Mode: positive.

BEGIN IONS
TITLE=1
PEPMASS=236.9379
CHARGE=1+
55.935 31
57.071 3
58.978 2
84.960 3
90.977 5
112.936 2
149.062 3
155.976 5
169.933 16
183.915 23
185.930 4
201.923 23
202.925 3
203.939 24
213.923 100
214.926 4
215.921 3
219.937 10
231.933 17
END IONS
Likely inorganic or metal-containing ion. Confidence 0.80. Eluted at 8.7 min.

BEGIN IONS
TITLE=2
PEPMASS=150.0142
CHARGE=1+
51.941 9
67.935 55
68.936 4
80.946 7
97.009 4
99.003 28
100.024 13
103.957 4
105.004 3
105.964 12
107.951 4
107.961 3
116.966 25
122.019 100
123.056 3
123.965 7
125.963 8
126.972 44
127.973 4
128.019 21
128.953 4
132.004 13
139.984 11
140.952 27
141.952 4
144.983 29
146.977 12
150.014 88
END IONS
Likely inorganic or metal-containing ion. Confidence 0.80. Eluted at 8.7 min.

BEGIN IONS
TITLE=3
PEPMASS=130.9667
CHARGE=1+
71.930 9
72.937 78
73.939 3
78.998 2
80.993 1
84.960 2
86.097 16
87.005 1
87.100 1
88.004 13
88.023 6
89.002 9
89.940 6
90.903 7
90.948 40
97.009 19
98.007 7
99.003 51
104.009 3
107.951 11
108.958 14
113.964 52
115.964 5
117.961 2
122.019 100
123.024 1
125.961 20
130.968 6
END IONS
Reads as iron adduct ion (FeC2H5NO2+). Confidence 0.97. Eluted at 8.7 min.

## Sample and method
Source: Mus musculus
Instrument: Q-Exactive
Preparation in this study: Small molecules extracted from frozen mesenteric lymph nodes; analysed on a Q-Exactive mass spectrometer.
Sample metadata: treatment: IHH exposure in chamber; time: 6 weeks; material: mesenteric lymph node; latitude and longitude as deposited: 32.84 N, 117.26 W; genotype: LDLR knockout; medium: high-fat diet
Study: Mouse Mesenteric Lymph Node Metabolites
